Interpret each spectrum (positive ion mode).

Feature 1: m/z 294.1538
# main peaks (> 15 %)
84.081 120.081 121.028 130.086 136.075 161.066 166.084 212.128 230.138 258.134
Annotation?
[M+H]+ of C12H23NO7; a weak lead is CC(C)CC(NC(C=O)C(O)C(O)C(O)CO)C(=O)O or something close to it. RT = 0.4 min.
Peaks:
- 230.138 C11H20NO4+ (loss of CH2O2 + H2O)
- 212.128 C11H18NO3+ (loss of CH6O4)
- 136.075 C8H10NO+ (loss of C4H14O6)
- 130.086 C6H12NO2+ (loss of C6H12O5)
- 121.028 C7H5O2+ (loss of C5H19NO5)
- 120.081 C8H10N+ (loss of C4H14O7)
- 84.081 C5H10N+
Chance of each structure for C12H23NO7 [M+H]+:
- 0.37 CC(C)CC(NC(C=O)C(O)C(O)C(O)CO)C(=O)O
- 0.05 CCC(C)C(NC(C=O)C(O)C(O)C(O)CO)C(=O)O (in silico)
- 0.58 something else

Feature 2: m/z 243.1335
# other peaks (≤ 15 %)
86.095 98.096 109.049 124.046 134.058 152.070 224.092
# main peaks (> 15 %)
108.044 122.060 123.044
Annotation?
Best ion formula, uncertain: C11H19N2O4+. RT = 0.6 min.
Peaks:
- 152.070 C8H10NO2+ (loss of C3H9NO2)
- 123.044 C7H7O2+ (loss of C4H12N2O2)
- 122.060 C7H8NO+ (loss of C4H11NO3)
- 108.044 C6H6NO+ (loss of C5H13NO3)
- 98.096 C6H12N+ (loss of C5H7NO4)
- 86.095 C5H12N+ (loss of C6H7NO4)

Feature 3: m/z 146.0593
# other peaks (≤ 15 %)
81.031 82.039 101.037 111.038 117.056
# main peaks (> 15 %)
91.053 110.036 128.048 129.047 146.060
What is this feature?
Ion formula C9H8NO+; adduct and structure open. This scan alone may not settle the call. RT = 2.4 min.
Peaks:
- 146.060 C9H8NO+ (precursor)
- 128.048 C9H6N+ (loss of H2O)
- 101.037 C8H5+ (loss of CH3NO)
- 91.053 C7H7+ (loss of C2HNO)

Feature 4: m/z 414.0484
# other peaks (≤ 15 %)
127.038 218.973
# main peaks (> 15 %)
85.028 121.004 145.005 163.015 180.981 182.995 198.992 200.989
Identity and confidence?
Likely Sucralose, OCC1OC(OC2(CCl)OC(CCl)C(O)C2O)C(O)C(O)C1Cl or a close isomer (C12H19Cl3O8, [M+NH4]+). Class: Organooxygen compounds. RT = 2.4 min.
Peaks:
- 198.992 C6H9Cl2O3+
- 180.981 C6H7Cl2O2+
- 163.015 C6H8ClO3+
- 145.005 C6H6ClO2+
- 127.038 C6H7O3+
- 121.004 C4H6ClO2+
- 85.028 C4H5O2+
Chance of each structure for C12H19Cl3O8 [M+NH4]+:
- 0.19 Sucralose, OCC1OC(OC2(CCl)OC(CCl)C(O)C2O)C(O)C(O)C1Cl
- 0.15 OCC1OC(CCl)(OC2OC(CCl)C(Cl)C(O)C2O)C(O)C1O
- 0.15 OCC1(OC2OC(CCl)C(Cl)C(O)C2O)OC(CCl)C(O)C1O
- 0.10 OC1C(CCl)OC(OC2(CCl)OC(CCl)C(O)C2O)C(O)C1O
- 0.08 CC1(OC2OC(CO)C(Cl)C(O)C2O)OC(C(Cl)Cl)C(O)C1O
- 0.33 something else

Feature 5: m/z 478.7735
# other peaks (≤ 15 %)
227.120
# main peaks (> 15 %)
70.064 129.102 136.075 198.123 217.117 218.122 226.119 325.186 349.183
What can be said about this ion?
By mass alone: 70.064 C4H8N+. Possible markers: 70.064 (proline immonium). No confident formula. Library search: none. RT = 2.6 min

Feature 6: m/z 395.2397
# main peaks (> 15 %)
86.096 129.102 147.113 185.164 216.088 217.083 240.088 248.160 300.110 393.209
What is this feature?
By mass alone: 129.102 C6H13N2O+, 86.096 C5H12N+. Possible markers: 86.096 (leucine or isoleucine immonium). No confident formula. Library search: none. RT = 2.7 min

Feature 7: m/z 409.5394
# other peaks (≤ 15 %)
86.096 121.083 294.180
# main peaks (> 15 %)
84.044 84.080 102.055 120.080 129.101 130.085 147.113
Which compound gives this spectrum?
By mass alone: 120.080 C8H10N+, 102.055 C4H8NO2+, 86.096 C5H12N+, 84.080 C5H10N+, 84.044 C4H6NO+. Possible markers: 120.080 (phenylalanine immonium), 84.080 (lysine or pipecolate immonium), 84.044 (glutamate or glutamine fragment). No confident formula. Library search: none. RT = 2.9 min

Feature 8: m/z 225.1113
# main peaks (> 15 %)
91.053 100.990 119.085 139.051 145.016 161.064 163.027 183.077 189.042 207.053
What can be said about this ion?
Ion formula C12H17O4+; adduct and structure open. This scan alone may not settle the call. Much of the strong signal is not assigned to this ion. RT = 2.9 min

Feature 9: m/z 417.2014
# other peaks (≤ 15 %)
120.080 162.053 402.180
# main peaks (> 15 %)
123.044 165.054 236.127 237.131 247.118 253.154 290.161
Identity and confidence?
Ion C22H29N2O6+, likely [M+H]+ of C22H28N2O6; structure open. RT = 3.0 min.
Peaks:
- 290.161 C16H22N2O3+•
- 253.154 C13H21N2O3+ (loss of C9H8O3)
- 247.118 C11H19O6+ (loss of C11H10N2)
- 236.127 C13H18NO3+ (loss of C9H11NO3)
- 165.054 C9H9O3+
- 123.044 C7H7O2+
- 120.080 C8H10N+

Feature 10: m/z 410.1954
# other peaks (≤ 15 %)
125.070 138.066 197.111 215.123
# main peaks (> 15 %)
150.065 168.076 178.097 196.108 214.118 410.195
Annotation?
By mass alone: 168.076 C7H10N3O2+. No confident formula. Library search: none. RT = 3.1 min

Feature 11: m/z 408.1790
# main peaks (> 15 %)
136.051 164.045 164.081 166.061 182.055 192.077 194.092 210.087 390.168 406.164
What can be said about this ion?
Precursor loses H2O to 390.168. Formula candidates: C16H30N3O7S+ (score 0.48, explains 95%). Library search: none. RT = 3.2 min

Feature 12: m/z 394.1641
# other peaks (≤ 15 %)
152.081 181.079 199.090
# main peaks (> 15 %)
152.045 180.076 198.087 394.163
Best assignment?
By mass alone: 152.045 C6H6N3O2+. Formula candidates: C15H28N3O7S+ (score 0.42, explains 96%). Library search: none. RT = 3.2 min

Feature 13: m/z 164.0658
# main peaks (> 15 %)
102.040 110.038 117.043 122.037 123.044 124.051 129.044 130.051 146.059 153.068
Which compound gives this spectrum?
No confident formula. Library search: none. RT = 3.2 min

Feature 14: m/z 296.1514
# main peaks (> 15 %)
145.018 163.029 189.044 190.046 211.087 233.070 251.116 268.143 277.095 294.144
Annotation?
No confident formula. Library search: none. RT = 3.3 min

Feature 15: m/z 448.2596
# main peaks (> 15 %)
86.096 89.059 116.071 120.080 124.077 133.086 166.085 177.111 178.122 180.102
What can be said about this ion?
By mass alone: 133.086 C6H13O3+, 120.080 C8H10N+, 116.071 C5H10NO2+, 89.059 C4H9O2+, 86.096 C5H12N+. Possible markers: 133.086 (polyethylene glycol unit), 120.080 (phenylalanine immonium), 89.059 (polyethylene glycol unit). No confident formula. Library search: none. RT = 3.7 min

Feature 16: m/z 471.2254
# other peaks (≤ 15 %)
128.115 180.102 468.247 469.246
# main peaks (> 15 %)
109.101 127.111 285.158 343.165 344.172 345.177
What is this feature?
Best ion formula, uncertain: C20H39O10S+. Another ion of the same compound would help confirm this. RT = 3.8 min

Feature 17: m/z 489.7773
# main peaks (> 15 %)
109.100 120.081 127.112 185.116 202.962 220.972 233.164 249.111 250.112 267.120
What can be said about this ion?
By mass alone: 127.112 C8H15O+, 120.081 C8H10N+, 109.100 C8H13+. Possible markers: 120.081 (phenylalanine immonium). No confident formula. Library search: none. RT = 3.8 min

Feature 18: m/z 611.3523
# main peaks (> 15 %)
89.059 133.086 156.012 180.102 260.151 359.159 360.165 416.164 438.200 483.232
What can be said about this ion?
By mass alone: 133.086 C6H13O3+, 89.059 C4H9O2+. Possible markers: 133.086 (polyethylene glycol unit), 89.059 (polyethylene glycol unit). No confident formula. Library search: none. RT = 3.9 min

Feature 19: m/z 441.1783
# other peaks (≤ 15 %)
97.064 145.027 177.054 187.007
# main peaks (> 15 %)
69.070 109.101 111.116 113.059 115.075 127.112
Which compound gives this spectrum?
By mass alone: 127.112 C8H15O+, 111.116 C8H15+, 109.101 C8H13+, 69.070 C5H9+. No confident formula. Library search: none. RT = 3.9 min

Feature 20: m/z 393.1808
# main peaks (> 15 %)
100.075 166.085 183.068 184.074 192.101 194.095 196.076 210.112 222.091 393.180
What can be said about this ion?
Tentatively Oc1ccccc1OCCNCC(O)COc1cccc2[nH]c3ccccc3c12 (C23H24N2O4, [M+H]+). Class: Indoles and derivatives. RT = 4.1 min.
Peaks:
- 393.180 C23H25N2O4+ (precursor)
- 222.091 C15H12NO+ (loss of C8H13NO3)
- 210.112 C11H16NO3+ (loss of C12H9NO)
- 196.076 C13H10NO+ (loss of C10H15NO3)
- 194.095 C14H12N+ (loss of C9H13NO4)
- 192.101 C11H14NO2+
- 184.074 C12H10NO+
- 183.068 C12H9NO+•
- 166.085 C9H12NO2+
- 100.075 C5H10NO+
Chance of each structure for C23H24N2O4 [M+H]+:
- 0.69 Oc1ccccc1OCCNCC(O)COc1cccc2[nH]c3ccccc3c12
- 0.31 something else

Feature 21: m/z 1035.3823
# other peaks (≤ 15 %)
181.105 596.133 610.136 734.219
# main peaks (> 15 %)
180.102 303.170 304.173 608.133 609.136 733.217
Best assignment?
Best ion formula, uncertain: C44H60N12NaO12S2+. Another ion of the same compound would help confirm this. RT = 4.2 min

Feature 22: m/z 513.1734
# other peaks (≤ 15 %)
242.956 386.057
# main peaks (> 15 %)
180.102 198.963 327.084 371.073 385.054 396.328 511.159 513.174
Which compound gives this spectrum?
No confident formula. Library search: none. RT = 4.2 min

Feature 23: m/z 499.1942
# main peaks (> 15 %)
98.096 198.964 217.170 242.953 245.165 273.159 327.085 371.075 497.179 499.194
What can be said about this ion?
By mass alone: 98.096 C6H12N+. No confident formula. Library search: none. RT = 4.3 min

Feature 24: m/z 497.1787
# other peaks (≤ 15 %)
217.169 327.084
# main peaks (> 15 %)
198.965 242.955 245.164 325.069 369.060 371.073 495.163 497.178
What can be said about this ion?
No confident formula. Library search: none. RT = 4.3 min

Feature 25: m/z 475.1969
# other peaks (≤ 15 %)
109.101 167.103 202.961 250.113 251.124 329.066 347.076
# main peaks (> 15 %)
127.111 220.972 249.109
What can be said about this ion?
Best ion formula, uncertain: C20H36NaO9S+. RT = 4.3 min.
Peaks:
- 347.076 C12H20NaO8S+ (loss of C8H16O)
- 329.066 C12H18NaO7S+ (loss of C8H18O2)
- 251.124 C12H20NaO4+
- 249.109 C12H18NaO4+
- 220.972 C4H6NaO7S+
- 202.961 C4H4NaO6S+
- 167.103 C8H16NaO2+
- 127.111 C8H15O+
- 109.101 C8H13+

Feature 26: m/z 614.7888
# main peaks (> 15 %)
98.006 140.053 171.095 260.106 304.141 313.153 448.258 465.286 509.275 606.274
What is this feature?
No confident formula. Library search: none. RT = 5.2 min

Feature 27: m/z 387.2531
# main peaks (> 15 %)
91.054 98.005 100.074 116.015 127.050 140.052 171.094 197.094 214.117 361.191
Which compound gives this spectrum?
By mass alone: 127.050 C5H7N2O2+, 91.054 C7H7+. Possible markers: 91.054 (benzyl or tropylium). No confident formula. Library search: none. RT = 5.3 min

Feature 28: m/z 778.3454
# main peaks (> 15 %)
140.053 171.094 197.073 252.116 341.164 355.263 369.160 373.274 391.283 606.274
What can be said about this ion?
Best ion formula, uncertain: C39H52N7O6S2+. This scan alone may not settle the call. RT = 5.5 min.
Peaks:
- 252.116 C12H18N3OS+
- 197.073 C9H13N2OS+
- 171.094 C8H15N2S+

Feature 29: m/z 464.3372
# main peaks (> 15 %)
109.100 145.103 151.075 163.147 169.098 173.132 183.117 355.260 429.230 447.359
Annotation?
Best ion formula, uncertain: C27H46NO5+. RT = 5.5 min.
Peaks:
- 355.260 C24H35O2+ (loss of C3H11NO3)
- 183.117 C14H15+
- 173.132 C13H17+
- 163.147 C12H19+
- 151.075 C9H11O2+
- 109.100 C8H13+

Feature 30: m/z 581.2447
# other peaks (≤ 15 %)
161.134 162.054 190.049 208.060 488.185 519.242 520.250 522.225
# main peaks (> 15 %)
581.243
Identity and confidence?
Ion C33H35FN2NaO5+, likely [M+Na]+ of C33H35FN2O5; structure open. This scan alone may not settle the call. RT = 5.8 min.
Peaks:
- 581.243 C33H35FN2NaO5+ (precursor)
- 519.242 C32H33FN2NaO2+ (loss of CH2O3)
- 488.185 C29H27FNO5+ (loss of C4H8NNa)
- 162.054 C9H8NO2+
- 161.134 C9H18FO+

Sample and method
Species: Homo sapiens
Acquired on: maXis
Study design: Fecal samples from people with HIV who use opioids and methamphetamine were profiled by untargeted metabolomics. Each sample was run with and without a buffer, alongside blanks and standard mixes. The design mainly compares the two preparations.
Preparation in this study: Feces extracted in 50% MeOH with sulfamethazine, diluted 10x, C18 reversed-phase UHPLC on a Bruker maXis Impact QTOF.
Method: C18 RP-UHPLC, Bruker maXis Impact
Extract: 50% methanol
Material: feces
Clinical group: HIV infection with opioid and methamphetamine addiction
Treatment: no buffer
Study: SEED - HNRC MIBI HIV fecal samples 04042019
